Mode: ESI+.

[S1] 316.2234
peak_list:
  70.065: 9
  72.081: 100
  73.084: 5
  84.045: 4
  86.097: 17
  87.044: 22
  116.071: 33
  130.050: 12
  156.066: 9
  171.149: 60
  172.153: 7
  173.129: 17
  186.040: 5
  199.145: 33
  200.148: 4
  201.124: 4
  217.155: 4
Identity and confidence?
[M+H]+ of C15H29N3O4; a weak lead is CC(C)C(N)C(=O)NC(C(=O)NC(C(=O)O)C(C)C)C(C)C or something close to it. Likely class: Polypeptides. Eluted at 111 s.
Peaks:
  70.065 C4H8N+
  72.081 C4H10N+
  84.045 C4H6NO+
  86.097 C5H12N+
  87.044 C4H7O2+
  116.071 C5H10NO2+
  130.050 C5H8NO3+ (loss of C10H22N2O)
  156.066 C7H10NO3+ (loss of C8H20N2O)
  171.149 C9H19N2O+ (loss of C6H11NO3)
  173.129 C8H17N2O2+ (loss of C7H13NO2)
  199.145 C10H19N2O2+ (loss of C5H11NO2)
  201.124 C9H17N2O3+ (loss of C6H13NO)
  217.155 C10H21N2O3+ (loss of C5H9NO)
Ranked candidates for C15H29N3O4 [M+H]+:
  CC(C)C(N)C(=O)NC(C(=O)NC(C(=O)O)C(C)C)C(C)C (70%)
  other (30%)

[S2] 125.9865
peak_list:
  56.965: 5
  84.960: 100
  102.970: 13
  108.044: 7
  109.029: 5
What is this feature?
Probably not a sample metabolite as such: calcium adduct ion, CaC3H4NO2+. Eluted at 112 s.

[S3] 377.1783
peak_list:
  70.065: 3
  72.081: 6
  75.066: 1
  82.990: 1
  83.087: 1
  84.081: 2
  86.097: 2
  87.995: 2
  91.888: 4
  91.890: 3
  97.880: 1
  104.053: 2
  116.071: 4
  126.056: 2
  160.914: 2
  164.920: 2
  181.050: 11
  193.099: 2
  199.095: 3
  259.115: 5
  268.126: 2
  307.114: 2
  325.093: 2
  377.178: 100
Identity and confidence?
Low-mass fragments fit 116.071 C5H10NO2+, 86.097 C5H12N+, 84.081 C5H10N+, 72.081 C4H10N+, 70.065 C4H8N+. Often a marker: 86.097 (leucine or isoleucine immonium), 84.081 (lysine or pipecolate immonium), 70.065 (proline immonium); isomers are possible. Eluted at 112 s.

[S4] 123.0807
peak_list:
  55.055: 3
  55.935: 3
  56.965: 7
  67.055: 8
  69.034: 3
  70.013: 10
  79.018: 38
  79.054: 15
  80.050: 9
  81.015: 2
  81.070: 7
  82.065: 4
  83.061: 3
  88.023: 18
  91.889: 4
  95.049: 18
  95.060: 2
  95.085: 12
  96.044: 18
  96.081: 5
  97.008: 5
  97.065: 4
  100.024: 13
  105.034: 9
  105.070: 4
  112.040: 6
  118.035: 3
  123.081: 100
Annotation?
Ion C8H11O+, likely [M+H]+ of C8H10O; structure open. Eluted at 113 s.

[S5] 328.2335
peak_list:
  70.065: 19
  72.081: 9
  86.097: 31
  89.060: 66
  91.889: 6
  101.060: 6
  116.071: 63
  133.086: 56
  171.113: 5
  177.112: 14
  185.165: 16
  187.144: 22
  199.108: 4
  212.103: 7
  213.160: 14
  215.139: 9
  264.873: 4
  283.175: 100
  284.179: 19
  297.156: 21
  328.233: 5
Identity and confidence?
Tentative composition C14H34NO7+. Eluted at 113 s.
Peaks:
  89.060 C4H9O2+
  101.060 C5H9O2+
  133.086 C6H13O3+ (loss of C8H21NO4)
  177.112 C8H17O4+ (loss of C6H17NO3)
  283.175 C12H27O7+ (loss of C2H7N)
  328.233 C14H34NO7+ (precursor)

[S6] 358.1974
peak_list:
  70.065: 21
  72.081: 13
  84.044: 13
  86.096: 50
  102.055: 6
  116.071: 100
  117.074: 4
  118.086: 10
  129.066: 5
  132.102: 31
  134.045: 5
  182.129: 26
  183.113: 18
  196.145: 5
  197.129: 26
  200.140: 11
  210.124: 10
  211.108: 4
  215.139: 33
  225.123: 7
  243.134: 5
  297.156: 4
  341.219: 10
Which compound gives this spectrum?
[M+H]+ of C16H27N3O6; a weak lead is Glu-Leu-Pro, CC(C)CC(NC(=O)C(N)CCC(=O)O)C(=O)N1CCCC1C(=O)O or something close to it. Eluted at 114 s.
Peaks:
  70.065 C4H8N+
  72.081 C4H10N+
  84.044 C4H6NO+
  86.096 C5H12N+
  102.055 C4H8NO2+
  116.071 C5H10NO2+
  118.086 C5H12NO2+
  129.066 C5H9N2O2+
  132.102 C6H14NO2+
  134.045 C4H8NO4+
  182.129 C9H16N3O+ (loss of C7H12O5)
  183.113 C9H15N2O2+ (loss of C7H13NO4)
  196.145 C10H18N3O+ (loss of C6H10O5)
  197.129 C10H17N2O2+ (loss of C6H11NO4)
  200.140 C9H18N3O2+ (loss of C7H10O4)
  210.124 C10H16N3O2+ (loss of C6H12O4)
  211.108 C10H15N2O3+ (loss of C6H13NO3)
  215.139 C10H19N2O3+ (loss of C6H9NO3)
  225.123 C11H17N2O3+ (loss of C5H11NO3)
  243.134 C11H19N2O4+ (loss of C5H9NO2)
Ranked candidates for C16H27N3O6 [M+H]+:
  Glu-Leu-Pro, CC(C)CC(NC(=O)C(N)CCC(=O)O)C(=O)N1CCCC1C(=O)O (40%)
  Glu-Ile-Pro, CCC(C)C(NC(=O)C(N)CCC(=O)O)C(=O)N1CCCC1C(=O)O (5%)
  other (55%)

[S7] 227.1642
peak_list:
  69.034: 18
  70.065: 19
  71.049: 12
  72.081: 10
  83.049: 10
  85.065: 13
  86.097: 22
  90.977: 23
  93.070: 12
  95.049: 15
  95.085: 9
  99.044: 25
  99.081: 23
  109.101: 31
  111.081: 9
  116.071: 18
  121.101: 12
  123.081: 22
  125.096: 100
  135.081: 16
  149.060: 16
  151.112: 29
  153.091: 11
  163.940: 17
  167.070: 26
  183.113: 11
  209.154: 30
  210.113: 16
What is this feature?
Mass differences fit H2O to 209.154. Low-mass fragments fit 153.091 C9H13O2+, 151.112 C10H15O+, 125.096 C8H13O+, 123.081 C8H11O+, 121.101 C9H13+, 111.081 C7H11O+, 109.101 C8H13+, 99.081 C6H11O+, 99.044 C5H7O2+, 95.085 C7H11+, 95.049 C6H7O+, 93.070 C7H9+, 85.065 C5H9O+, 83.049 C5H7O+, 71.049 C4H7O+, 69.034 C4H5O+. Eluted at 114 s.

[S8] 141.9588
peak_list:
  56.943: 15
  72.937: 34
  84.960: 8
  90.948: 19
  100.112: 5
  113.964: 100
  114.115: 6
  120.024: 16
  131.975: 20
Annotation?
Likely inorganic or metal-containing ion. Eluted at 115 s.

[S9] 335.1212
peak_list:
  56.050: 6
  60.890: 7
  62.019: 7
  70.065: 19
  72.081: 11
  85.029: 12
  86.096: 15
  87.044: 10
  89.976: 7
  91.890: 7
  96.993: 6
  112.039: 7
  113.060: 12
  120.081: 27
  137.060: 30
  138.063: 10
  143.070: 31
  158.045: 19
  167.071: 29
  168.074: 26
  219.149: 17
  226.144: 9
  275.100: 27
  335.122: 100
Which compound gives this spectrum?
Tentative composition C14H20N2NaO6+. A better scan would help confirm this. Eluted at 115 s.
Peaks:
  56.050 C3H6N+
  70.065 C4H8N+
  72.081 C4H10N+
  85.029 C4H5O2+
  86.096 C5H12N+
  87.044 C4H7O2+
  112.039 C5H6NO2+
  113.060 C6H9O2+
  120.081 C8H10N+
  137.060 C8H9O2+ (loss of C6H11N2NaO4)
  143.070 C7H11O3+ (loss of C7H9N2NaO3)
  158.045 C6H8NO4+ (loss of C8H12NNaO2)
  167.071 C9H11O3+ (loss of C5H9N2NaO3)
  226.144 C12H20NO3+ (loss of C2NNaO3)
  275.100 C12H16N2NaO4+ (loss of C2H4O2)
  335.122 C14H20N2NaO6+ (precursor)

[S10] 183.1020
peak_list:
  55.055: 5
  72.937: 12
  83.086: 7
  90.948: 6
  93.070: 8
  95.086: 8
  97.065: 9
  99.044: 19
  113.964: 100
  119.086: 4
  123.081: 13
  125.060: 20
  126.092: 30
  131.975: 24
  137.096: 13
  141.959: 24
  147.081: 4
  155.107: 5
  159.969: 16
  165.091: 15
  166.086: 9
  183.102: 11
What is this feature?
The ion is C10H15O3+. A better scan would help confirm this. Much of the strong signal is not assigned to this ion. Eluted at 116 s.

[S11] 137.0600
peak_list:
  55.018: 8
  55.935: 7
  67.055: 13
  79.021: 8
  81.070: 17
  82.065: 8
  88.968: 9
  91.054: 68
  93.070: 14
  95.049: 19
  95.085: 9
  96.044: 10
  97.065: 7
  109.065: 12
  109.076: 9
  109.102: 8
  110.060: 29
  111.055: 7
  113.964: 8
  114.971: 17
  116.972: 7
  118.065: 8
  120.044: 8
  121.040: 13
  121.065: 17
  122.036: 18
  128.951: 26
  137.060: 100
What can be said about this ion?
The ion is C8H9O2+. Eluted at 116 s.

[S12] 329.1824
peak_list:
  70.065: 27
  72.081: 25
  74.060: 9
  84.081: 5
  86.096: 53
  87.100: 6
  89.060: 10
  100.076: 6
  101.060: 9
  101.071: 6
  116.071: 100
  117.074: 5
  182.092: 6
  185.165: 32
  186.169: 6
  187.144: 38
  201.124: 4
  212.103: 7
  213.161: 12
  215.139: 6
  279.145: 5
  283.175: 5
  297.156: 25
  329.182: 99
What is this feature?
Mass differences fit CH4O to 297.156. Candidate ion formulas, none certain: C14H25N4O5+ (94% of fragment height). The first would be C14H24N4O5 as [M+H]+. Assuming C14H25N4O5+: main product ions: 297.156 C13H21N4O4+, 279.145 C13H19N4O3+, 215.139 C10H19N2O3+, 213.161 C11H21N2O2+, 212.103 C9H14N3O3+, 201.124 C9H17N2O3+, 187.144 C9H19N2O2+, 185.165 C10H21N2O+, 182.092 C8H12N3O2+, 116.071 C5H10NO2+, 101.071 C4H9N2O+, 101.060 C5H9O2+, 100.076 C5H10NO+, 89.060 C4H9O2+, 86.096 C5H12N+, 84.081 C5H10N+, 74.060 C3H8NO+, 72.081 C4H10N+, 70.065 C4H8N+. Eluted at 117 s.

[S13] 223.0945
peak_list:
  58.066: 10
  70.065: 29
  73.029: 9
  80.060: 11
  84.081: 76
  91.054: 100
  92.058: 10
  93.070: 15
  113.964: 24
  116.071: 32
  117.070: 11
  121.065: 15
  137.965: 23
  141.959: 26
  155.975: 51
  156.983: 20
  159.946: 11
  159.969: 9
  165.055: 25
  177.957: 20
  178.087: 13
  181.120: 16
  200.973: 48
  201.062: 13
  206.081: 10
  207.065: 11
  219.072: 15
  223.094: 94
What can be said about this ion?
Low-mass fragments fit 116.071 C5H10NO2+, 93.070 C7H9+, 84.081 C5H10N+, 73.029 C3H5O2+, 70.065 C4H8N+, 58.066 C3H8N+. Often a marker: 84.081 (lysine or pipecolate immonium), 70.065 (proline immonium); isomers are possible. Eluted at 117 s.

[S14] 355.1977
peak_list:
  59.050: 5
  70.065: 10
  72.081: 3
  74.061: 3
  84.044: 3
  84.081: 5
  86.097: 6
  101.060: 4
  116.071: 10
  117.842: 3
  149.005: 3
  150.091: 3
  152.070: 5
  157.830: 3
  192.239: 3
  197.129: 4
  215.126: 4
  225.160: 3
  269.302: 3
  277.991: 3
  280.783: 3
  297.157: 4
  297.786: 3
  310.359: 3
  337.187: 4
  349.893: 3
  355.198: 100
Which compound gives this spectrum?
Tentative composition C16H27N4O5+. Eluted at 118 s.
Peaks:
  59.050 C3H7O+
  70.065 C4H8N+
  72.081 C4H10N+
  74.061 C3H8NO+
  84.044 C4H6NO+
  84.081 C5H10N+
  86.097 C5H12N+
  101.060 C5H9O2+
  116.071 C5H10NO2+
  150.091 C9H12NO+
  152.070 C8H10NO2+
  197.129 C10H17N2O2+ (loss of C6H10N2O3)
  225.160 C12H21N2O2+ (loss of C4H6N2O3)
  297.157 C15H23NO5+•
  337.187 C16H25N4O4+ (loss of H2O)
  355.198 C16H27N4O5+ (precursor)

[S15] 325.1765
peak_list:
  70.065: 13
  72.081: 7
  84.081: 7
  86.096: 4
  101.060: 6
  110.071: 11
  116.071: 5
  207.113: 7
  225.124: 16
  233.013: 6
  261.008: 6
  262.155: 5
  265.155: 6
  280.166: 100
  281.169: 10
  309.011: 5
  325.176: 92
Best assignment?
Tentative composition C16H25N2O5+. A better scan would help confirm this. Eluted at 118 s.

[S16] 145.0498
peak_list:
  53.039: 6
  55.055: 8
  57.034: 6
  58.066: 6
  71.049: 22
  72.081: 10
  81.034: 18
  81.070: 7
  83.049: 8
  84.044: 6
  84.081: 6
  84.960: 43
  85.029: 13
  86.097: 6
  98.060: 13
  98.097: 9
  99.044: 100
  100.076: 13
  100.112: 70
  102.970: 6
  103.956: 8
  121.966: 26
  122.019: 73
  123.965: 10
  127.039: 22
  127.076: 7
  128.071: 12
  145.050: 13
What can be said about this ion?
The ion is C6H9O4+. Much of the strong signal is not assigned to this ion. Eluted at 120 s.

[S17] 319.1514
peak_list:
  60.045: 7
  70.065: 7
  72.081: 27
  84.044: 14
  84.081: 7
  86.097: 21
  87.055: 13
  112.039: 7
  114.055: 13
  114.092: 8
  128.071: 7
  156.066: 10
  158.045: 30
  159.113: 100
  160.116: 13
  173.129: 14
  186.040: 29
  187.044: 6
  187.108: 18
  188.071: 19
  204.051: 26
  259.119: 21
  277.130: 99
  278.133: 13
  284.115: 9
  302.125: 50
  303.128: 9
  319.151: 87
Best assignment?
Tentative composition C14H19N6O3+. A better scan would help confirm this. Eluted at 121 s.
Peaks:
  60.045 C2H6NO+
  70.065 C4H8N+
  72.081 C4H10N+
  84.044 C4H6NO+
  84.081 C5H10N+
  86.097 C5H12N+
  87.055 C3H7N2O+
  112.039 C5H6NO2+
  114.055 C5H8NO2+
  114.092 C6H12NO+
  128.071 C6H10NO2+ (loss of C8H9N5O)
  156.066 C7H10NO3+ (loss of C7H9N5)
  159.113 C7H15N2O2+ (loss of C7H4N4O)
  187.108 C8H15N2O3+ (loss of C6H4N4)
  188.071 C11H10NO2+ (loss of C3H9N5O)
  259.119 C13H15N4O2+ (loss of CH4N2O)
  277.130 C13H17N4O3+ (loss of CH2N2)
  284.115 C14H14N5O2+ (loss of H2O + NH3)
  302.125 C14H16N5O3+ (loss of NH3)
  319.151 C14H19N6O3+ (precursor)

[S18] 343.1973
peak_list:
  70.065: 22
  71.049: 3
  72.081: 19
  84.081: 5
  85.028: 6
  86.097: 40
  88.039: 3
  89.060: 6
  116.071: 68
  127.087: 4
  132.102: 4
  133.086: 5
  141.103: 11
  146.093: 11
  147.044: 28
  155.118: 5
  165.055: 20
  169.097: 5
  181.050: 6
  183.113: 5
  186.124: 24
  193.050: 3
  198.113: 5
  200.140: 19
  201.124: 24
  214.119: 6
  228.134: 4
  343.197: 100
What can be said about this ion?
Ion C15H27N4O5+, likely [M+H]+ of C15H26N4O5; structure open. Eluted at 121 s.
Peaks:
  70.065 C4H8N+
  71.049 C4H7O+
  72.081 C4H10N+
  84.081 C5H10N+
  85.028 C4H5O2+
  86.097 C5H12N+
  88.039 C3H6NO2+
  89.060 C4H9O2+
  116.071 C5H10NO2+
  127.087 C6H11N2O+
  132.102 C6H14NO2+
  133.086 C6H13O3+
  141.103 C7H13N2O+
  146.093 C5H12N3O2+ (loss of C10H15NO3)
  147.044 C9H7O2+ (loss of C6H20N4O3)
  155.118 C8H15N2O+ (loss of C7H12N2O4)
  165.055 C9H9O3+ (loss of C6H18N4O2)
  169.097 C8H13N2O2+ (loss of C7H14N2O3)
  181.050 C9H9O4+ (loss of C6H18N4O)
  183.113 C9H15N2O2+ (loss of C6H12N2O3)
  186.124 C8H16N3O2+ (loss of C7H11NO3)
  198.113 C10H16NO3+ (loss of C5H11N3O2)
  200.140 C9H18N3O2+ (loss of C6H9NO3)
  201.124 C9H17N2O3+ (loss of C6H10N2O2)
  214.119 C9H16N3O3+ (loss of C6H11NO2)
  228.134 C10H18N3O3+ (loss of C5H9NO2)
  343.197 C15H27N4O5+ (precursor)

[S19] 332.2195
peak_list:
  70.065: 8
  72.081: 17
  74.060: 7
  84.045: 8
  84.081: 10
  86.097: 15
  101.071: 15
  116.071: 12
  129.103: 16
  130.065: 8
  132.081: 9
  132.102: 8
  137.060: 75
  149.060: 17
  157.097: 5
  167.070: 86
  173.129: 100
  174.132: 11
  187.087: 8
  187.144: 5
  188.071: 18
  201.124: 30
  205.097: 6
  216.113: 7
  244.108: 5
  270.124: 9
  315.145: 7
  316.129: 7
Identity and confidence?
Ion C15H30N3O5+, likely [M+H]+ of C15H29N3O5; structure open. Eluted at 121 s.
Peaks:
  70.065 C4H8N+
  72.081 C4H10N+
  74.060 C3H8NO+
  84.045 C4H6NO+
  84.081 C5H10N+
  86.097 C5H12N+
  101.071 C4H9N2O+
  116.071 C5H10NO2+
  129.103 C6H13N2O+
  130.065 C9H8N+
  132.081 C9H10N+
  132.102 C6H14NO2+
  137.060 C8H9O2+ (loss of C7H21N3O3)
  149.060 C9H9O2+ (loss of C6H21N3O3)
  157.097 C7H13N2O2+ (loss of C8H17NO3)
  167.070 C9H11O3+ (loss of C6H19N3O2)
  173.129 C8H17N2O2+ (loss of C7H13NO3)
  187.144 C9H19N2O2+ (loss of C6H11NO3)
  201.124 C9H17N2O3+ (loss of C6H13NO2)
  216.113 C12H14N3O+ (loss of C3H16O4)
Ranked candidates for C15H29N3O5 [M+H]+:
  Thr-Val-Leu, CC(C)CC(NC(=O)C(NC(=O)C(N)C(C)O)C(C)C)C(=O)O (16%)
  Thr-Val-Ile, CCC(C)C(NC(=O)C(NC(=O)C(N)C(C)O)C(C)C)C(=O)O (9%)
  other (75%)
